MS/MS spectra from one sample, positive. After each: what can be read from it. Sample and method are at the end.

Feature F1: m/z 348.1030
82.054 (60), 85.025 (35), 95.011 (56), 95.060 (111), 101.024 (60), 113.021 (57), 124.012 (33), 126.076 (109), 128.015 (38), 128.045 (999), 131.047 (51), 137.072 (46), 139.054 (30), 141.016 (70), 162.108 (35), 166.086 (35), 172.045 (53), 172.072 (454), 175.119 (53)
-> [M+H]+ of C12H17N3O9; probably Cc1ncc([N+](=O)[O-])n1CCOC1OC(C(=O)O)C(O)C(O)C1O or a near isomer. Estimated probability 0.74. Retention 61 s.
Chance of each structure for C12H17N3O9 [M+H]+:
  Cc1ncc([N+](=O)[O-])n1CCOC1OC(C(=O)O)C(O)C(O)C1O: 0.74
  something else: 0.26
Peak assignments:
  95.060: C5H7N2+
  128.045: C4H6N3O2+
  172.045: C3H10NO7+

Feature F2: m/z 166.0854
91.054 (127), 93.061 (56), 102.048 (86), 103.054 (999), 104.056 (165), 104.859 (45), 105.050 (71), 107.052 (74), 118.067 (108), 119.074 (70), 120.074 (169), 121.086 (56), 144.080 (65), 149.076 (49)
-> Ion formula probably C9H12NO2+. The call may need more than this one scan. Estimated probability 0.64. Retention 61 s.
Peak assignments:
  91.054: C7H7+ (C2H5NO2 lost)
  103.054: C8H7+ (CH5NO2 lost)

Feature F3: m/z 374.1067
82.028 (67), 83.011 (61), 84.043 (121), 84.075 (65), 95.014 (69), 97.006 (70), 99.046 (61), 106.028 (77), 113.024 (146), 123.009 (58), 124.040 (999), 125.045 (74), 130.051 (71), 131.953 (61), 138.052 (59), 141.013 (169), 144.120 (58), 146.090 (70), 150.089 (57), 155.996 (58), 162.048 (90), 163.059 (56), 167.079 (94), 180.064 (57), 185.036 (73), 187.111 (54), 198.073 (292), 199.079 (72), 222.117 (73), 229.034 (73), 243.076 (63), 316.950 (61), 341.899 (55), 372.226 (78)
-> Ion formula probably C15H20NO10+. A better scan would help confirm this. Estimated probability 0.85. Retention 61 s.
Peak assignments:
  82.028: C4H4NO+
  106.028: C6H4NO+
  124.040: C6H6NO2+
  163.059: C6H11O5+
  180.064: C9H10NO3+
  187.111: C13H15O+
  229.034: C9H9O7+

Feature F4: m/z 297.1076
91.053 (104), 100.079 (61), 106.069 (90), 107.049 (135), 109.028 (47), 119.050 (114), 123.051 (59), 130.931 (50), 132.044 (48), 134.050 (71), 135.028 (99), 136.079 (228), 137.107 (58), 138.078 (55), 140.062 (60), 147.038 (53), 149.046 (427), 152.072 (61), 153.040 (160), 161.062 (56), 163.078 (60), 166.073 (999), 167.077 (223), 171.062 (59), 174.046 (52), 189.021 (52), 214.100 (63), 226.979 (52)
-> Fragments with one fitting formula: 137.107 C8H13N2+, 107.049 C7H7O+. Retention 61 s.

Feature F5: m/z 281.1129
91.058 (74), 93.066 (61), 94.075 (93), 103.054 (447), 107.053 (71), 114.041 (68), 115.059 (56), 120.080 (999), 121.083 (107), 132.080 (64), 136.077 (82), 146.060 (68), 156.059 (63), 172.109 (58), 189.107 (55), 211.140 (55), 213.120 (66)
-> Likely formula C13H16N2O5 ([M+H]+, ion C13H17N2O5+). Likely class: Carboxylic acids and derivatives. A better scan would help confirm this. Estimated probability 0.92. Retention 142 s.
Chance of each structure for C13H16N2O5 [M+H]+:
  H-phe-asp-oh, NC(Cc1ccccc1)C(=O)NC(CC(=O)O)C(=O)O: 0.44
  Asp-Phe, NC(CC(=O)O)C(=O)NC(Cc1ccccc1)C(=O)O: 0.08
  something else: 0.48
Peak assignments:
  93.066: C2H9N2O2+
  103.054: C8H7+
  120.080: C8H10N+
  132.080: C9H10N+
  146.060: C9H8NO+

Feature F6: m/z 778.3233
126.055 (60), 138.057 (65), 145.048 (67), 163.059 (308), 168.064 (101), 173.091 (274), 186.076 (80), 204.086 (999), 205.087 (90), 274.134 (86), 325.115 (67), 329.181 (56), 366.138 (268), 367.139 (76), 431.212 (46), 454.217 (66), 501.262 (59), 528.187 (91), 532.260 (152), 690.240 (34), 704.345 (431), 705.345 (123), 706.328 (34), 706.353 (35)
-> Fragments with one fitting formula: 173.091 C7H13N2O3+, 126.055 C6H8NO2+. Retention 153 s.

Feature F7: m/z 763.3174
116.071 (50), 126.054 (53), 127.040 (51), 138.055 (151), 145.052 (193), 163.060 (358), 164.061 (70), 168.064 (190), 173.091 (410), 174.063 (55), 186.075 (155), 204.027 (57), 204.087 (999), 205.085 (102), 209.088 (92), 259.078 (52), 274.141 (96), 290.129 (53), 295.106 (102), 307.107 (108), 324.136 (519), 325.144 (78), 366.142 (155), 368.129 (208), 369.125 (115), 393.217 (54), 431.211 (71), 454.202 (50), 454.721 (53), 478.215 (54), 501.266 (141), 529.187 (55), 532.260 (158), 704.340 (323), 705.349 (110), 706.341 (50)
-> Fragments with one fitting formula: 173.091 C7H13N2O3+, 138.055 C7H8NO2+. Retention 155 s.

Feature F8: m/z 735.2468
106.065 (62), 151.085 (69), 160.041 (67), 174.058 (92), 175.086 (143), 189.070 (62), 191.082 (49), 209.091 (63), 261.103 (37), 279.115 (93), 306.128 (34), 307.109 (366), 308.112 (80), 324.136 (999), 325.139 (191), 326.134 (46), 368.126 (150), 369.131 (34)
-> Ion formula probably C32H43N6O10S2+. Estimated probability 0.89. Retention 156 s.
Chance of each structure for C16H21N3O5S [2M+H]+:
  CC1(C)SC(C(NC(=O)C(N)c2ccccc2)C(=O)O)NC1C(=O)O: 0.30
  something else: 0.70
Peak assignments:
  106.065: C7H8N+
  151.085: C8H11N2O+
  160.041: C6H10NO2S+
  174.058: C7H12NO2S+
  175.086: C10H11N2O+
  191.082: C10H11N2O2+
  209.091: C10H13N2O3+

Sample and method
Organism or sample type: Mus musculus
MS platform: maXis
Preparation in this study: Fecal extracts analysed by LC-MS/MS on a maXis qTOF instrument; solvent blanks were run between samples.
Material: feces
Method: maXis qTOF, LC-MS/MS
Treatment: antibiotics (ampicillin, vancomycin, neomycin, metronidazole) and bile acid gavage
Time: week 2, t=0
Data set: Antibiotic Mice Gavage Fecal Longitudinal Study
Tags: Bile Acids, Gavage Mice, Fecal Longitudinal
